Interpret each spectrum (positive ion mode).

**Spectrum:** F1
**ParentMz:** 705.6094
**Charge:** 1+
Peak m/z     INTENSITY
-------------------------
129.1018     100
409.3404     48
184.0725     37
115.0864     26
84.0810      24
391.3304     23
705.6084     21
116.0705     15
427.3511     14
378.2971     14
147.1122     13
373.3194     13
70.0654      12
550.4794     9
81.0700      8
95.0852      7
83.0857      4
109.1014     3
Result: Small ions: 147.1122 C6H15N2O2+, 129.1018 C6H13N2O+, 116.0705 C5H10NO2+, 115.0864 C5H11N2O+, 95.0852 C7H11+, 84.0810 C5H10N+, 81.0700 C6H9+, 70.0654 C4H8N+. Possible markers: 84.0810 (lysine or pipecolate immonium). Formula: undetermined. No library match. Observed at 1354 s.

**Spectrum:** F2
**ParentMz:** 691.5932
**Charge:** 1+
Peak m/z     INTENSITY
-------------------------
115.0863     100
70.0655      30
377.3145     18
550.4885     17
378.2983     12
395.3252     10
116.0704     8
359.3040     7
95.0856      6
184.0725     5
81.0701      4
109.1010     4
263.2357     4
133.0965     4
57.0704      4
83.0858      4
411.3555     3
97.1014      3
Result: Tentatively CCCCCC=CCC=CCCCCCCCCCC(=O)OC(CCCCCCCC)CCCCCCCC(=O)NC(CCCN)C(=O)O or a related isomer (C42H78N2O5, [M+H]+). Observed at 1354 s.
Peak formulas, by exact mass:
- 395.3252 = C23H43N2O3+
- 378.2983 = C23H40NO3+
- 377.3145 = C23H41N2O2+
- 359.3040 = C23H39N2O+
- 116.0704 = C5H10NO2+
- 115.0863 = C5H11N2O+
- 95.0856 = C7H11+
- 81.0701 = C6H9+
- 70.0655 = C4H8N+

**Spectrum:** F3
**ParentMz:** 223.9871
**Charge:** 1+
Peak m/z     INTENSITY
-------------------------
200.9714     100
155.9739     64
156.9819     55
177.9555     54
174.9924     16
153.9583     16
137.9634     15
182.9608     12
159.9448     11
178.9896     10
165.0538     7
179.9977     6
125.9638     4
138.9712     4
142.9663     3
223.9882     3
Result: Reads as inorganic or metal-containing ion. Observed at 1356 s.

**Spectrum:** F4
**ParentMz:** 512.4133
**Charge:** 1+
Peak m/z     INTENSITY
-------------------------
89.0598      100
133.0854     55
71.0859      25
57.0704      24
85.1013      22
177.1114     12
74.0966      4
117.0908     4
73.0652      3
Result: Tentatively Dodecylheptaglycol, CCCCCCCCCCCCOCCOCCOCCOCCOCCOCCOCCO or a related isomer (C26H54O8, [M+NH4]+). Observed at 1356 s.
Structure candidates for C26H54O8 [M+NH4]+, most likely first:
- Dodecylheptaglycol, CCCCCCCCCCCCOCCOCCOCCOCCOCCOCCOCCO: 53%
- none of these: 47%
Peak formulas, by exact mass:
- 177.1114 = C8H17O4+
- 133.0854 = C6H13O3+
- 89.0598 = C4H9O2+
- 85.1013 = C6H13+
- 71.0859 = C5H11+
- 57.0704 = C4H9+

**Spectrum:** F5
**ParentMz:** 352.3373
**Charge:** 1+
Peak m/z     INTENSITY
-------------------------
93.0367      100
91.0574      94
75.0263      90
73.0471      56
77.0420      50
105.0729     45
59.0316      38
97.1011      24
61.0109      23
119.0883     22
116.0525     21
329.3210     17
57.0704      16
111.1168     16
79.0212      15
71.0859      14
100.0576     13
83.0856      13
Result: Small ions: 111.1168 C8H15+, 97.1011 C7H13+, 83.0856 C6H11+, 71.0859 C5H11+. Formula: undetermined. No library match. Observed at 1358 s.

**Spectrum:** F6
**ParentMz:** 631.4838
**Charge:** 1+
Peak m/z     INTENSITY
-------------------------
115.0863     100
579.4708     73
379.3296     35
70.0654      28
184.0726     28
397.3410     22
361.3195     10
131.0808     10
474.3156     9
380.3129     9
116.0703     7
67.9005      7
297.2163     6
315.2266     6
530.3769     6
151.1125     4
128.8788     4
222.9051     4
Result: Small ions: 131.0808 C5H11N2O2+, 116.0703 C5H10NO2+, 115.0863 C5H11N2O+, 70.0654 C4H8N+. Possible markers: 70.0654 (proline immonium). Formula: undetermined. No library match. Observed at 1360 s.

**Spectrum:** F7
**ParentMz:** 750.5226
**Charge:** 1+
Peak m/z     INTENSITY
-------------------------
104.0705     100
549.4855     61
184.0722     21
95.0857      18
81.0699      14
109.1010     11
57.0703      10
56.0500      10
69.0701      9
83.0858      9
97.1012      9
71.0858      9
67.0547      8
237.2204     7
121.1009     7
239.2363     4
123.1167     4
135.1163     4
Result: Tentatively the lipid PS 33:0 (C39H76NO10P, [M+H]+). Observed at 1361 s.
Peak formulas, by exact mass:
- 549.4855 = C35H65O4+
- 239.2363 = C16H31O+
- 237.2204 = C16H29O+
- 184.0722 = C5H15NO4P+
- 121.1009 = C9H13+
- 109.1010 = C8H13+
- 104.0705 = C4H10NO2+
- 97.1012 = C7H13+
- 95.0857 = C7H11+
- 83.0858 = C6H11+
- 81.0699 = C6H9+
- 71.0858 = C5H11+
- 69.0701 = C5H9+
- 67.0547 = C5H7+
- 57.0703 = C4H9+
- 56.0500 = C3H6N+

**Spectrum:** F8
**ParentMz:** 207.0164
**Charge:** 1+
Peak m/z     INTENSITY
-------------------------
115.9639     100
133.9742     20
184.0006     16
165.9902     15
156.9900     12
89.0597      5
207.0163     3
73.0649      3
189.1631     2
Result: Reads as inorganic or metal-containing ion. Observed at 1361 s.

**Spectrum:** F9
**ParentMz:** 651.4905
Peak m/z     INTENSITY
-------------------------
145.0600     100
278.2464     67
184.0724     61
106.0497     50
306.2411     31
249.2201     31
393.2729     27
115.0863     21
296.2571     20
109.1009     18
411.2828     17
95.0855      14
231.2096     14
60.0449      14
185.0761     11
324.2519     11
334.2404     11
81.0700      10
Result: Small ions: 145.0600 C5H9N2O3+, 115.0863 C5H11N2O+, 109.1009 C8H13+, 106.0497 C3H8NO3+, 95.0855 C7H11+, 81.0700 C6H9+, 60.0449 C2H6NO+. Formula: undetermined. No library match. Observed at 1363 s.

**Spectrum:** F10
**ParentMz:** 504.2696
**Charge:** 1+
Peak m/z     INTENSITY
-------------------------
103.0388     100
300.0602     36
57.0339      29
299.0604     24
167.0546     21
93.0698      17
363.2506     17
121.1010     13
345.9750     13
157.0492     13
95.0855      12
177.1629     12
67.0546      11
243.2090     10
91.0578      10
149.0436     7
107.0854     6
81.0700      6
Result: Tentative composition C24H43NO8P+. Observed at 1363 s.
Peak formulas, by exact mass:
- 177.1629 = C13H21+
- 157.0492 = C7H9O4+
- 149.0436 = C5H9O5+
- 121.1010 = C9H13+
- 107.0854 = C8H11+
- 103.0388 = C4H7O3+
- 95.0855 = C7H11+
- 93.0698 = C7H9+
- 81.0700 = C6H9+
- 67.0546 = C5H7+
- 57.0339 = C3H5O+

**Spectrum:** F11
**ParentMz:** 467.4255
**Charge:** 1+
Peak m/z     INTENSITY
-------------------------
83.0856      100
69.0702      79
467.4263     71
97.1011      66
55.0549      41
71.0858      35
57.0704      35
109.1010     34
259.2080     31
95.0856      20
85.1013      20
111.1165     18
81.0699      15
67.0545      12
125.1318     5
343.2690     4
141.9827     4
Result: Formula candidates: C30H59OS+ (score 0.56, explains 80%). The first would be C30H58OS as [M+H]+. If C30H59OS+: peaks explained: 259.2080 C15H31OS+, 125.1318 C9H17+, 111.1165 C8H15+, 109.1010 C8H13+, 97.1011 C7H13+, 95.0856 C7H11+, 85.1013 C6H13+, 83.0856 C6H11+, 81.0699 C6H9+, 71.0858 C5H11+, 69.0702 C5H9+, 67.0545 C5H7+, 57.0704 C4H9+, 55.0549 C4H7+. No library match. Observed at 1364 s.

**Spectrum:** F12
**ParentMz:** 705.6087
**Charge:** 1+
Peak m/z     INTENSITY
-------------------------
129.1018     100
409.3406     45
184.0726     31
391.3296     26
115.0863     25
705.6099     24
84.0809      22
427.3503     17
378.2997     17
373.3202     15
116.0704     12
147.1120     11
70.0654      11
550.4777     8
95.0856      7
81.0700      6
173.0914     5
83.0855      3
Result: Small ions: 147.1120 C6H15N2O2+, 129.1018 C6H13N2O+, 116.0704 C5H10NO2+, 115.0863 C5H11N2O+, 95.0856 C7H11+, 84.0809 C5H10N+, 81.0700 C6H9+, 70.0654 C4H8N+. Possible markers: 84.0809 (lysine or pipecolate immonium). Formula: undetermined. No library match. Observed at 1365 s.

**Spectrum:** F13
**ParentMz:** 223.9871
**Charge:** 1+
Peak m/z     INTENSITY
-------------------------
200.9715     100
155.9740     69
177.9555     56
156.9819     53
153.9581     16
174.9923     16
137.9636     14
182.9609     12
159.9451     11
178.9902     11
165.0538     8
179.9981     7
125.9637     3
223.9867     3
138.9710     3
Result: Reads as inorganic or metal-containing ion. Observed at 1367 s.

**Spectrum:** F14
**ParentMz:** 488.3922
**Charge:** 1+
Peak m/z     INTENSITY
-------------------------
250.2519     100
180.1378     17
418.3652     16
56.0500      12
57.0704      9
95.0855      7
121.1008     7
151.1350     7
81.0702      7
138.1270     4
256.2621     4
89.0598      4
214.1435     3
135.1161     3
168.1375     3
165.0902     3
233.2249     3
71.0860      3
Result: Tentative composition C27H54NO6+. This spectrum alone may not be enough to confirm it. Observed at 1367 s.
Peak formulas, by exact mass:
- 250.2519 = C17H32N+
- 180.1378 = C11H18NO+
- 121.1008 = C9H13+
- 95.0855 = C7H11+
- 81.0702 = C6H9+
- 57.0704 = C4H9+

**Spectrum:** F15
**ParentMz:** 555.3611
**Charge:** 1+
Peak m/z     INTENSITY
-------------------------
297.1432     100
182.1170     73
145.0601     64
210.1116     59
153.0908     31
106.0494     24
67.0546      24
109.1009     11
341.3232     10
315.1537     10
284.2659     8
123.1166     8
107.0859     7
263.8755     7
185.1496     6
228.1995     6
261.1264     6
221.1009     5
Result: C29H51N2O8+; most likely C29H50N2O8 as [M+H]+. No structure assigned. Observed at 1368 s.
Peak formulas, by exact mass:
- 315.1537 = C14H23N2O6+
- 297.1432 = C14H21N2O5+
- 261.1264 = C19H17O+
- 221.1009 = C9H17O6+
- 210.1116 = C11H16NO3+
- 182.1170 = C10H16NO2+
- 153.0908 = C9H13O2+
- 145.0601 = C5H9N2O3+
- 123.1166 = C9H15+
- 109.1009 = C8H13+
- 107.0859 = C8H11+
- 106.0494 = C3H8NO3+
- 67.0546 = C5H7+

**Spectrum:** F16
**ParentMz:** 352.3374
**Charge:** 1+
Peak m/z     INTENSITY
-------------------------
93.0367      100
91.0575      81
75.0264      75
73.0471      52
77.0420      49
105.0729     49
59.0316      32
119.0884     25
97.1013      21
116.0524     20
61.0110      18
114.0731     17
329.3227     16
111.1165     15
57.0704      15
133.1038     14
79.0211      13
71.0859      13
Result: Small ions: 111.1165 C8H15+, 97.1013 C7H13+, 71.0859 C5H11+. Formula: undetermined. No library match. Observed at 1368 s.

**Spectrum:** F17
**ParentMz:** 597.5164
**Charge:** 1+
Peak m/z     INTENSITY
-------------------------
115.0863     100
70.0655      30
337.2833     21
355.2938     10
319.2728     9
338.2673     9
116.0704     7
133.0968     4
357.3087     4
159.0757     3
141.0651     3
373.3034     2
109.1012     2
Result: C35H69N2O5+; most likely C35H68N2O5 as [M+H]+. No structure assigned. Class: Carboxylic acids and derivatives. Observed at 1369 s.
Structure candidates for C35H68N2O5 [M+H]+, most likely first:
- CCCCCCCCCCCCC(CC(=O)NC(CCCN)C(=O)O)OC(=O)CCCCCCCCCCCC(C)C (in silico): 10%
- CC(C)CCCCCCCCCCCC(=O)OC(CCCCCCCCCC(C)C)CC(=O)NC(CCCN)C(=O)O (in silico): 5%
- CCCCCCCCCCCCCCC(=O)OC(CCCCCCC)CCCCCCC(=O)NC(CCCN)C(=O)O: 3%
- 5-amino-2-(9-undecanoyloxynonadecanoylamino)pentanoic acid, CCCCCCCCCCC(=O)OC(CCCCCCCCCC)CCCCCCCC(=O)NC(CCCN)C(=O)O: 3%
- none of these: 79%
Peak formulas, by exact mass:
- 355.2938 = C20H39N2O3+
- 338.2673 = C20H36NO3+
- 337.2833 = C20H37N2O2+
- 319.2728 = C20H35N2O+
- 116.0704 = C5H10NO2+
- 115.0863 = C5H11N2O+
- 70.0655 = C4H8N+

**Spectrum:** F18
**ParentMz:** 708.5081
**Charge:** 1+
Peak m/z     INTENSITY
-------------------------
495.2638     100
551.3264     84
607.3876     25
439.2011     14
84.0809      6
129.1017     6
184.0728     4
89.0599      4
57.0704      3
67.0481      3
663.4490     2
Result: Small ions: 129.1017 C6H13N2O+, 84.0809 C5H10N+. Formula: undetermined. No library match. Observed at 1370 s.

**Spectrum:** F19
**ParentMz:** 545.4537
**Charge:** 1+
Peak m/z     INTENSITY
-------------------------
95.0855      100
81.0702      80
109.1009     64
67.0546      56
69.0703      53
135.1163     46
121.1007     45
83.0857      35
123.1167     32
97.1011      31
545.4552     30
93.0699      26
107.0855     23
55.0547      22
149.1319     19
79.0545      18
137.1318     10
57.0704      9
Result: Tentative composition C35H61O4+. Observed at 1371 s.
Peak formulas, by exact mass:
- 545.4552 = C35H61O4+ (precursor)
- 149.1319 = C11H17+
- 137.1318 = C10H17+
- 135.1163 = C10H15+
- 123.1167 = C9H15+
- 121.1007 = C9H13+
- 109.1009 = C8H13+
- 107.0855 = C8H11+
- 97.1011 = C7H13+
- 95.0855 = C7H11+
- 93.0699 = C7H9+
- 83.0857 = C6H11+
- 81.0702 = C6H9+
- 79.0545 = C6H7+
- 69.0703 = C5H9+
- 67.0546 = C5H7+
- 57.0704 = C4H9+
- 55.0547 = C4H7+

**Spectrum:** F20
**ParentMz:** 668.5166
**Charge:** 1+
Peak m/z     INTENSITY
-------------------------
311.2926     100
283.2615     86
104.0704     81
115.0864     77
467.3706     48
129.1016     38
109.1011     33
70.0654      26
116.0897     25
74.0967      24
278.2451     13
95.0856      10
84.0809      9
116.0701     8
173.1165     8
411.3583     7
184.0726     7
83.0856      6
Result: Tentative composition C37H70N3O7+. This ion alone may not settle the call. Observed at 1371 s.
Peak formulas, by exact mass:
- 411.3583 = C24H47N2O3+
- 173.1165 = C9H17O3+
- 129.1016 = C6H13N2O+
- 116.0701 = C5H10NO2+
- 115.0864 = C5H11N2O+
- 109.1011 = C8H13+
- 104.0704 = C4H10NO2+
- 95.0856 = C7H11+
- 84.0809 = C5H10N+
- 83.0856 = C6H11+
- 74.0967 = C4H12N+
- 70.0654 = C4H8N+

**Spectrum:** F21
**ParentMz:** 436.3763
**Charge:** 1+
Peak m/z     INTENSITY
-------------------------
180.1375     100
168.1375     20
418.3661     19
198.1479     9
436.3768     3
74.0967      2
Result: Tentative composition C27H50NO3+. Observed at 1373 s.
Peak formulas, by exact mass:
- 436.3768 = C27H50NO3+ (precursor)
- 418.3661 = C27H48NO2+ (H2O lost)
- 198.1479 = C11H20NO2+
- 180.1375 = C11H18NO+
- 168.1375 = C10H18NO+

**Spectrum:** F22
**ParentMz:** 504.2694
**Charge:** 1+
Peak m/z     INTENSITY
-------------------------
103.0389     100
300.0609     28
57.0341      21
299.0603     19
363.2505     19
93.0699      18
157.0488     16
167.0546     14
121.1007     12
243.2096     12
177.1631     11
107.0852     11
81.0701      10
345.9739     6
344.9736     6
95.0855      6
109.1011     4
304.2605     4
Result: Tentative composition C24H43NO8P+. Observed at 1374 s.
Peak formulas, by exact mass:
- 243.2096 = C18H27+
- 177.1631 = C13H21+
- 157.0488 = C7H9O4+
- 121.1007 = C9H13+
- 109.1011 = C8H13+
- 107.0852 = C8H11+
- 103.0389 = C4H7O3+
- 95.0855 = C7H11+
- 93.0699 = C7H9+
- 81.0701 = C6H9+
- 57.0341 = C3H5O+

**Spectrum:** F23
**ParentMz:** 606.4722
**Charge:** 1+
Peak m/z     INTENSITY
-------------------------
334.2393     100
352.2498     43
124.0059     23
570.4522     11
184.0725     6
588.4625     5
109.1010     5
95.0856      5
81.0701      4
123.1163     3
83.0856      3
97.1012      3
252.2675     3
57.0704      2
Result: C33H68NO6S+; most likely C33H67NO6S as [M+H]+. No structure assigned. Observed at 1374 s.
Structure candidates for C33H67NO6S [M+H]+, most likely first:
- CC(C)CCCCCCCCCCCC(O)C(=O)NC(CS(=O)(=O)O)C(O)CCCCCCCCCCCC(C)C (in silico): 7%
- CCCCCCCCCCCCCCC(O)C(=O)NC(CS(=O)(=O)O)C(O)CCCCCCCCCCCCCC: 4%
- none of these: 89%
Peak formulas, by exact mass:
- 588.4625 = C33H66NO5S+ (H2O lost)
- 570.4522 = C33H64NO4S+ (2 H2O lost)
- 352.2498 = C17H38NO4S+
- 334.2393 = C17H36NO3S+
- 124.0059 = C2H6NO3S+
- 109.1010 = C8H13+
- 95.0856 = C7H11+

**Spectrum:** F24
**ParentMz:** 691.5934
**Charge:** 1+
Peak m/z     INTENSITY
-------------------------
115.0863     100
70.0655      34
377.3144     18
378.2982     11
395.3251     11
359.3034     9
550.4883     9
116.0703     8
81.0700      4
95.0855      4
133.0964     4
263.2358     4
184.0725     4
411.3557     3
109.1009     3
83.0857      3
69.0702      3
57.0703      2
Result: Tentatively CCCCCC=CCC=CCCCCCCCCCC(=O)OC(CCCCCCCC)CCCCCCCC(=O)NC(CCCN)C(=O)O or a related isomer (C42H78N2O5, [M+H]+). Observed at 1376 s.
Peak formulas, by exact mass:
- 395.3251 = C23H43N2O3+
- 378.2982 = C23H40NO3+
- 377.3144 = C23H41N2O2+
- 116.0703 = C5H10NO2+
- 115.0863 = C5H11N2O+
- 95.0855 = C7H11+
- 81.0700 = C6H9+
- 70.0655 = C4H8N+

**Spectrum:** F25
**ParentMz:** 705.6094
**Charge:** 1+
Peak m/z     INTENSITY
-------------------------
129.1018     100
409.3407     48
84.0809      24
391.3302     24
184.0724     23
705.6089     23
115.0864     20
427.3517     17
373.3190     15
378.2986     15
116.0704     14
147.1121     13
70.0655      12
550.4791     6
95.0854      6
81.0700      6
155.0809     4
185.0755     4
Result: C43H81N2O5+; most likely C43H80N2O5 as [M+H]+. No structure assigned. Observed at 1376 s.
Peak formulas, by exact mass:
- 705.6089 = C43H81N2O5+ (precursor)
- 427.3517 = C24H47N2O4+
- 409.3407 = C24H45N2O3+
- 391.3302 = C24H43N2O2+
- 378.2986 = C23H40NO3+
- 184.0724 = C9H12O4+•
- 155.0809 = C7H11N2O2+
- 147.1121 = C6H15N2O2+
- 129.1018 = C6H13N2O+
- 116.0704 = C5H10NO2+
- 115.0864 = C5H11N2O+
- 95.0854 = C7H11+
- 84.0809 = C5H10N+
- 81.0700 = C6H9+
- 70.0655 = C4H8N+

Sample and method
Organism or sample type: Exiguobacterium oxidotolerans
Mass spectrometer: Q Exactive Plus
Preparation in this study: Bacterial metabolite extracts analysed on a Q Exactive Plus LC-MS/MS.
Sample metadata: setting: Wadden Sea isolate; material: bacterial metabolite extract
Study: microbeMASST submission MPI Bremen
